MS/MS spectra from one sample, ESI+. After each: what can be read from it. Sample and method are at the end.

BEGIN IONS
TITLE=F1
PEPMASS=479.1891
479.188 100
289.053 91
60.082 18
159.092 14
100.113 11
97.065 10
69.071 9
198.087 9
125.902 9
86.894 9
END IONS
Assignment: Ion formula probably C22H32NaO10+. Collision energy 27.5.
Annotated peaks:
479.188: C22H32NaO10+ (precursor)
289.053: C9H14NaO9+
97.065: C6H9O+
69.071: C5H9+

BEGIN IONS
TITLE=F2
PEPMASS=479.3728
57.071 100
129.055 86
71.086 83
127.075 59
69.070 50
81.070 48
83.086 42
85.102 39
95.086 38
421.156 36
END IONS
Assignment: Fragments with one fitting formula: 129.055 C6H9O3+, 127.075 C7H11O2+, 95.086 C7H11+, 85.102 C6H13+, 81.070 C6H9+, 71.086 C5H11+, 69.070 C5H9+. Collision energy 27.5.

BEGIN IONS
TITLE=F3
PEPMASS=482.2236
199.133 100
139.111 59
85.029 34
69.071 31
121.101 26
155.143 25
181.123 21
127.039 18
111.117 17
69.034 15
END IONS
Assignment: Fragments with one fitting formula: 155.143 C10H19O+, 127.039 C6H7O3+, 121.101 C9H13+, 111.117 C8H15+, 85.029 C4H5O2+, 69.071 C5H9+, 69.034 C4H5O+. Collision energy 27.5.

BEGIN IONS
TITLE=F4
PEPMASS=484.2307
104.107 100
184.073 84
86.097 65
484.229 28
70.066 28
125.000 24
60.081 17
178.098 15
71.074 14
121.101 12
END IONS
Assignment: Ion C20H39NO10P+, likely [M+H]+ of C20H38NO10P; structure open. Likely class: Glycerophospholipids. Collision energy 27.5.
Ranked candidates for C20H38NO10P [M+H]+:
CCCCCC(=O)OCC(COP(=O)([O-])OCC[N+](C)(C)C)OC(=O)CCCCC(=O)O (in silico) 4%
CCCCCCC(=O)OCC(COP(=O)([O-])OCC[N+](C)(C)C)OC(=O)CCCC(=O)O (in silico) 4%
CCCCCC(=O)OC(COC(=O)CCCCC(=O)O)COP(=O)([O-])OCC[N+](C)(C)C (in silico) 3%
other 89%
Annotated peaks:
484.229: C20H39NO10P+ (precursor)
184.073: C5H15NO4P+
125.000: C2H6O4P+
121.101: C9H13+
104.107: C5H14NO+
86.097: C5H12N+
70.066: C4H8N+
60.081: C3H10N+

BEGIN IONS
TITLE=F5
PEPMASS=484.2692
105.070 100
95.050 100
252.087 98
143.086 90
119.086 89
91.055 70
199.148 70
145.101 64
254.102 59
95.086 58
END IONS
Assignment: Ion formula probably C28H38NO6+. Collision energy 27.5.
Annotated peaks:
254.102: C12H16NO5+
252.087: C12H14NO5+
199.148: C15H19+
145.101: C11H13+
143.086: C11H11+
119.086: C9H11+
105.070: C8H9+
95.086: C7H11+
95.050: C6H7O+
91.055: C7H7+

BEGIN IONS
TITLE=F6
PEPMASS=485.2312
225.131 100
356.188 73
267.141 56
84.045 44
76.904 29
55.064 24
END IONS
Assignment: Fragments with one fitting formula: 84.045 C4H6NO+. Tentative formulas, best first: C23H37N2O7S+ 0.32. Collision energy 27.5.

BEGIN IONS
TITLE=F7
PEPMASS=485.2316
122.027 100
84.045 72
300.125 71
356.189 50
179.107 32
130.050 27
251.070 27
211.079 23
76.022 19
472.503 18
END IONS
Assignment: Neutral losses: C5H7NO3 to 356.189. Tentative formulas, best first: C23H37N2O7S+ 0.58. Under C23H37N2O7S+: fragment formulas: 356.189 C18H30NO4S+, 211.079 C11H15O2S+, 179.107 C11H15O2+, 130.050 C5H8NO3+, 122.027 C3H8NO2S+, 84.045 C4H6NO+, 76.022 C2H6NS+. Collision energy 27.5.

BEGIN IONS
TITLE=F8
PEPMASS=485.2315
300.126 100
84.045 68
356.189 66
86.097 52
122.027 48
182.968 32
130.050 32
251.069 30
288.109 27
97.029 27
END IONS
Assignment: Neutral losses: C5H7NO3 to 356.189. Fragments with one fitting formula: 130.050 C5H8NO3+, 86.097 C5H12N+, 84.045 C4H6NO+. Collision energy 27.5.

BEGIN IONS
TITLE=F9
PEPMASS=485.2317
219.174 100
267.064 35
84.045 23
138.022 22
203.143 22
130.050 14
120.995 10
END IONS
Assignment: Fragments with one fitting formula: 130.050 C5H8NO3+, 84.045 C4H6NO+. Tentative formulas, best first: C23H37N2O7S+ 0.20. Collision energy 27.5.

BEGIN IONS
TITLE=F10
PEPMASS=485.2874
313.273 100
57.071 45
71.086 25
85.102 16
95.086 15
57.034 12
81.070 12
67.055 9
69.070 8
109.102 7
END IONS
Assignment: The ion is C22H46O9P+. Likely class: Glycerophospholipids. Collision energy 27.5.
Annotated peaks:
109.102: C8H13+
95.086: C7H11+
85.102: C6H13+
81.070: C6H9+
71.086: C5H11+
69.070: C5H9+
67.055: C5H7+
57.071: C4H9+
57.034: C3H5O+

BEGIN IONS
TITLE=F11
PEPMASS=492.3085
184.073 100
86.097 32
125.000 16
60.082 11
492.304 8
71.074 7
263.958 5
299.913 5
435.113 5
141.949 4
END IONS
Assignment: Ion C24H47NO7P+, likely [M+H]+ of C24H46NO7P; structure open. Likely class: Glycerophospholipids. Collision energy 27.5.
Annotated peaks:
492.304: C24H47NO7P+ (precursor)
184.073: C5H15NO4P+
125.000: C2H6O4P+
86.097: C5H12N+
60.082: C3H10N+

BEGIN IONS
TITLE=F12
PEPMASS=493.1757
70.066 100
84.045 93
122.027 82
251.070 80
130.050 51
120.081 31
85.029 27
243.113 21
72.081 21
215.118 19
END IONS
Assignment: Fragments with one fitting formula: 130.050 C5H8NO3+, 120.081 C8H10N+, 85.029 C4H5O2+, 84.045 C4H6NO+, 72.081 C4H10N+. Collision energy 27.5.

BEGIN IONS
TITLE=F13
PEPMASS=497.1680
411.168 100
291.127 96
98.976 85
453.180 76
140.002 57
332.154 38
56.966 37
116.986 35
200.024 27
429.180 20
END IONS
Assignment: Neutral losses: CO2 to 453.180, C3H2O3 to 411.168. Collision energy 27.5.

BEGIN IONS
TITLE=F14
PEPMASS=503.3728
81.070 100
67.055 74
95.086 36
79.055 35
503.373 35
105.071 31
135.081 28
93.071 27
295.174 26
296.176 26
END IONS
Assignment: Ion formula probably C31H51O5+. Collision energy 27.5.
Annotated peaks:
503.373: C31H51O5+ (precursor)
135.081: C9H11O+
105.071: C8H9+
95.086: C7H11+
93.071: C7H9+
81.070: C6H9+
79.055: C6H7+
67.055: C5H7+

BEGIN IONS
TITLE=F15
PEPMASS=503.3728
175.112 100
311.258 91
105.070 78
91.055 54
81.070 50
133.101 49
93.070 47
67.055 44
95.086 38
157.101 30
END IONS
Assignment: Ion formula probably C31H51O5+. Collision energy 27.5.
Annotated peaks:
311.258: C19H35O3+
175.112: C12H15O+
157.101: C12H13+
133.101: C10H13+
105.070: C8H9+
95.086: C7H11+
93.070: C7H9+
91.055: C7H7+
81.070: C6H9+
67.055: C5H7+

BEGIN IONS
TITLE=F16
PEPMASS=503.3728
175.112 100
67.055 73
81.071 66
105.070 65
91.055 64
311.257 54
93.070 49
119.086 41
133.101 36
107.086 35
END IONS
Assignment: Ion formula probably C31H51O5+. Collision energy 27.5.
Annotated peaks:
175.112: C12H15O+
133.101: C10H13+
119.086: C9H11+
107.086: C8H11+
105.070: C8H9+
93.070: C7H9+
91.055: C7H7+
81.071: C6H9+
67.055: C5H7+

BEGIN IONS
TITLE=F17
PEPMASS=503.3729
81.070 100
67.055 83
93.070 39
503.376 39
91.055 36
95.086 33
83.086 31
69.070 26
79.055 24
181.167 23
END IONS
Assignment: Ion formula probably C31H51O5+. Collision energy 27.5.
Annotated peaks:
503.376: C31H51O5+ (precursor)
95.086: C7H11+
93.070: C7H9+
91.055: C7H7+
83.086: C6H11+
81.070: C6H9+
79.055: C6H7+
69.070: C5H9+
67.055: C5H7+

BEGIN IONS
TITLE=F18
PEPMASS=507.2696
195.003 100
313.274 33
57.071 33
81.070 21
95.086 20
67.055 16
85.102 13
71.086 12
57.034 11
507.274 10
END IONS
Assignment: Likely the lipid LPG 16:0 (C22H45O9P, [M+Na]+). Collision energy 27.5.
Annotated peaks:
507.274: C22H45NaO9P+ (precursor)
313.274: C19H37O3+
195.003: C3H9NaO6P+
95.086: C7H11+
85.102: C6H13+
81.070: C6H9+
71.086: C5H11+
67.055: C5H7+
57.071: C4H9+
57.034: C3H5O+

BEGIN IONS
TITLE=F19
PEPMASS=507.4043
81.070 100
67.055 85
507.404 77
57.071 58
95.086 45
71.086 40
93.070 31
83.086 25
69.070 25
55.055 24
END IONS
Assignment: Ion formula probably C31H55O5+. Collision energy 27.5.
Annotated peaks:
507.404: C31H55O5+ (precursor)
95.086: C7H11+
93.070: C7H9+
83.086: C6H11+
81.070: C6H9+
71.086: C5H11+
69.070: C5H9+
67.055: C5H7+
57.071: C4H9+
55.055: C4H7+

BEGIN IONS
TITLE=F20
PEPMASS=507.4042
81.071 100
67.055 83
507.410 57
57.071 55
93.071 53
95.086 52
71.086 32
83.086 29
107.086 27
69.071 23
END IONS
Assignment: Fragments with one fitting formula: 107.086 C8H11+, 95.086 C7H11+, 93.071 C7H9+, 83.086 C6H11+, 81.071 C6H9+. Collision energy 27.5.

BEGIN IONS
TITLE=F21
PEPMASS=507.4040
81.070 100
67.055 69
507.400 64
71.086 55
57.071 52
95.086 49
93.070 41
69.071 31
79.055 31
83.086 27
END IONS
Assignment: Fragments with one fitting formula: 95.086 C7H11+, 93.070 C7H9+, 83.086 C6H11+, 81.070 C6H9+, 79.055 C6H7+, 69.071 C5H9+, 67.055 C5H7+. Collision energy 27.5.

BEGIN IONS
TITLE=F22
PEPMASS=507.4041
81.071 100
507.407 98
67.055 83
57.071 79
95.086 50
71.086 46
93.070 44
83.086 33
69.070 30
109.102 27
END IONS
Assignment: Ion formula probably C31H55O5+. Collision energy 27.5.
Annotated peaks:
507.407: C31H55O5+ (precursor)
109.102: C8H13+
95.086: C7H11+
93.070: C7H9+
83.086: C6H11+
81.071: C6H9+
71.086: C5H11+
69.070: C5H9+
67.055: C5H7+
57.071: C4H9+

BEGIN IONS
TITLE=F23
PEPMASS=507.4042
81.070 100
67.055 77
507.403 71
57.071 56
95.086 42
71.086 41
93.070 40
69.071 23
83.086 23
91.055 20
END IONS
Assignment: Ion formula probably C31H55O5+. Collision energy 27.5.
Annotated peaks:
507.403: C31H55O5+ (precursor)
95.086: C7H11+
93.070: C7H9+
91.055: C7H7+
83.086: C6H11+
81.070: C6H9+
71.086: C5H11+
69.071: C5H9+
67.055: C5H7+
57.071: C4H9+

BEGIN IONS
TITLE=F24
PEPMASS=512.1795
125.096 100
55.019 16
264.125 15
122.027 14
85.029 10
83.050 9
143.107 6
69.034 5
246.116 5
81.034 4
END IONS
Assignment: Fragments with one fitting formula: 143.107 C8H15O2+, 125.096 C8H13O+, 85.029 C4H5O2+, 83.050 C5H7O+. Collision energy 27.5.

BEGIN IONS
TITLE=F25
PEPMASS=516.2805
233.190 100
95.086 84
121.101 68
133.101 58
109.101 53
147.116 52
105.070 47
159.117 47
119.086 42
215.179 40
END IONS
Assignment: Ion formula probably C25H42NO10+. Collision energy 27.5.
Annotated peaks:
233.190: C16H25O+
215.179: C16H23+
159.117: C12H15+
147.116: C11H15+
133.101: C10H13+
121.101: C9H13+
119.086: C9H11+
109.101: C8H13+
105.070: C8H9+
95.086: C7H11+

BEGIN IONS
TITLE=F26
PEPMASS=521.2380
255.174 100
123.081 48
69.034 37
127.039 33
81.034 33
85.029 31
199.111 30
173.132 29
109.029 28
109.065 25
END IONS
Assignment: The ion is C27H37O10+. Collision energy 27.5.
Annotated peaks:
199.111: C14H15O+
173.132: C13H17+
127.039: C6H7O3+
123.081: C8H11O+
109.065: C7H9O+
109.029: C6H5O2+
85.029: C4H5O2+
81.034: C5H5O+
69.034: C4H5O+

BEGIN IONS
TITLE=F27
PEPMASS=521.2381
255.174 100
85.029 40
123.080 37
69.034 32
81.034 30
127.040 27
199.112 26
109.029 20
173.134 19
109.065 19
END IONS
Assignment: Ion C27H37O10+, likely [M+H]+ of C27H36O10; structure open. Collision energy 27.5.
Annotated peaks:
255.174: C18H23O+
199.112: C14H15O+
173.134: C13H17+
127.040: C6H7O3+
123.080: C8H11O+
109.065: C7H9O+
109.029: C6H5O2+
85.029: C4H5O2+
81.034: C5H5O+
69.034: C4H5O+

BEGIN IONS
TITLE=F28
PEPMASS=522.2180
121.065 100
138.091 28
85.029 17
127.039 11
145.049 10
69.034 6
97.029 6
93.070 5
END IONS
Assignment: Tentative formulas, best first: C22H36NO13+ 0.88. Top candidate: [M+NH4]+ of C22H32O13. Under C22H36NO13+: assigned ions: 145.049 C6H9O4+, 127.039 C6H7O3+, 121.065 C8H9O+, 97.029 C5H5O2+, 93.070 C7H9+, 85.029 C4H5O2+, 69.034 C4H5O+. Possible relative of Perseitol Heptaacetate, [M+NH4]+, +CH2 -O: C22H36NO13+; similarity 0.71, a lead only. Collision energy 27.5.

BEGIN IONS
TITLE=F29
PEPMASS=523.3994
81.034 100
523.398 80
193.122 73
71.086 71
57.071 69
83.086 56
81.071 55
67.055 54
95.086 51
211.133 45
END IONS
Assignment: Ion formula probably C31H55O6+. Collision energy 27.5.
Annotated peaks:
523.398: C31H55O6+ (precursor)
211.133: C12H19O3+
193.122: C12H17O2+
95.086: C7H11+
83.086: C6H11+
81.071: C6H9+
81.034: C5H5O+
71.086: C5H11+
67.055: C5H7+
57.071: C4H9+

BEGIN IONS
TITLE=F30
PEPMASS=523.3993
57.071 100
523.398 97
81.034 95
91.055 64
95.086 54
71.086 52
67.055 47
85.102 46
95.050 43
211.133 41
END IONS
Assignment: Ion formula probably C31H55O6+. Collision energy 27.5.
Annotated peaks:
523.398: C31H55O6+ (precursor)
211.133: C12H19O3+
95.086: C7H11+
95.050: C6H7O+
91.055: C7H7+
85.102: C6H13+
81.034: C5H5O+
71.086: C5H11+
67.055: C5H7+
57.071: C4H9+

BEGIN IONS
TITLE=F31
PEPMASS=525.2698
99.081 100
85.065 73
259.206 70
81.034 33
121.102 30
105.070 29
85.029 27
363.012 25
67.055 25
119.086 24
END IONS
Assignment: Tentative formulas, best first: C27H41O10+ 0.69. Top candidate: [M+H]+ of C27H40O10. Under C27H41O10+: main product ions: 259.206 C18H27O+, 121.102 C9H13+, 119.086 C9H11+, 105.070 C8H9+, 99.081 C6H11O+, 85.065 C5H9O+, 85.029 C4H5O2+, 81.034 C5H5O+, 67.055 C5H7+. Collision energy 27.5.

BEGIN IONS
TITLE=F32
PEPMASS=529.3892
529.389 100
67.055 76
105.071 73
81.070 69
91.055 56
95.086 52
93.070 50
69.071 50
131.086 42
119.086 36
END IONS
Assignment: Ion formula probably C33H53O5+. Collision energy 27.5.
Annotated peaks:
529.389: C33H53O5+ (precursor)
131.086: C10H11+
119.086: C9H11+
105.071: C8H9+
95.086: C7H11+
93.070: C7H9+
91.055: C7H7+
81.070: C6H9+
69.071: C5H9+
67.055: C5H7+

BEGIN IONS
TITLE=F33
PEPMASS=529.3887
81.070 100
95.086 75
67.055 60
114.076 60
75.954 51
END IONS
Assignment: Ion formula probably C33H53O5+. Collision energy 27.5.
Annotated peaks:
95.086: C7H11+
81.070: C6H9+
67.055: C5H7+

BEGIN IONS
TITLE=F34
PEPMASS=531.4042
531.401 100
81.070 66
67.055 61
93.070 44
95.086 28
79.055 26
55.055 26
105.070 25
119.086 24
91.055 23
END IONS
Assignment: Fragments with one fitting formula: 119.086 C9H11+, 105.070 C8H9+, 95.086 C7H11+, 93.070 C7H9+, 81.070 C6H9+, 79.055 C6H7+, 67.055 C5H7+. Collision energy 27.5.

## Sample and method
Study organism: Physcomitrium patens
Mass spectrometer: Q Exactive
Project: Reference metabolome of Physcomitrium patens, several tissues, redundant spectra removed
